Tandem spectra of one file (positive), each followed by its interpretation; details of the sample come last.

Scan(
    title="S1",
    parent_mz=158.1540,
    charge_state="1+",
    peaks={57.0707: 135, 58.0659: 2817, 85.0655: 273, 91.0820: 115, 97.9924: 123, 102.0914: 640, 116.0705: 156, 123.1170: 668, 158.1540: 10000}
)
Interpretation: Likely 2,2,6,6-Tetramethyl-4-piperidinol, CC1(C)CC(O)CC(C)(C)N1 (C9H19NO, [M+H]+). (p = 0.77). Retention 17.3 min.
Structure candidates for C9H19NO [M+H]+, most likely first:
2,2,6,6-Tetramethyl-4-piperidinol, CC1(C)CC(O)CC(C)(C)N1 (77%)
none of these (23%)
Peak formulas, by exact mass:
57.0707 C4H9+
58.0659 C3H8N+
85.0655 C5H9O+ (loss of C4H11N)
102.0914 C5H12NO+ (loss of C4H8)
123.1170 C9H15+ (loss of H2O + NH3)
158.1540 C9H20NO+ precursor

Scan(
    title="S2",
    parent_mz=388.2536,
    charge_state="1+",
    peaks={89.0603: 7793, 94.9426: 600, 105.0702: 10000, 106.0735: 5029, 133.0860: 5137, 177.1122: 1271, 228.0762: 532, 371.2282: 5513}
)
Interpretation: Likely Octaethylene glycol, OCCOCCOCCOCCOCCOCCOCCOCCO (C16H34O9, [M+NH4]+). (p = 0.79). Retention 18.8 min.
Structure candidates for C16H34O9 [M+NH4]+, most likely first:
Octaethylene glycol, OCCOCCOCCOCCOCCOCCOCCOCCO (79%)
none of these (21%)
Peak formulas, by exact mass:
89.0603 C4H9O2+ (*CCOCCO)
105.0702 C8H9+
133.0860 C6H13O3+ (*CCOCCOCCO)
177.1122 C8H17O4+ (*CCOCCOCCOCCO)
371.2282 C16H35O9+ (loss of NH3)

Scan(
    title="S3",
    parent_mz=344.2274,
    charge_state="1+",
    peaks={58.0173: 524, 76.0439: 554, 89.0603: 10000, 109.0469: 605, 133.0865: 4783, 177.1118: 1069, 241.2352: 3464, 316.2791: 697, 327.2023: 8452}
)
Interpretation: Tentatively heptaethylene glycol, OCCOCCOCCOCCOCCOCCOCCO (C14H30O8, [M+NH4]+). Class: Organooxygen compounds. (p = 0.62). Retention 18.1 min.
Structure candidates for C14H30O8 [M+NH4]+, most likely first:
heptaethylene glycol, OCCOCCOCCOCCOCCOCCOCCO (62%)
none of these (38%)
Peak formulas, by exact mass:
89.0603 C4H9O2+
133.0865 C6H13O3+
177.1118 C8H17O4+
327.2023 C14H31O8+ (loss of NH3)

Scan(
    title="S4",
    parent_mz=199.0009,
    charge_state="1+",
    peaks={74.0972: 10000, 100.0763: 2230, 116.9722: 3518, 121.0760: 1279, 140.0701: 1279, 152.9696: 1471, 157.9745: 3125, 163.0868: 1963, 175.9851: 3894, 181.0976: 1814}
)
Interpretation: Likely inorganic or metal-containing ion. (p = 0.80). Retention 18.7 min.

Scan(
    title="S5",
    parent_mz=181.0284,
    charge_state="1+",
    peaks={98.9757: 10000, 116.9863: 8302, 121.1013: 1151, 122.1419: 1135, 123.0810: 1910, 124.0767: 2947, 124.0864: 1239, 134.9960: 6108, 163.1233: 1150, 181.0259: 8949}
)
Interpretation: Likely inorganic or metal-containing ion. (p = 0.80). Retention 18.0 min.

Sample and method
Species: Homo sapiens
Instrument: Q-Exactive HF
Treatment: before mindfulness training (control)
Time: before training
Dataset: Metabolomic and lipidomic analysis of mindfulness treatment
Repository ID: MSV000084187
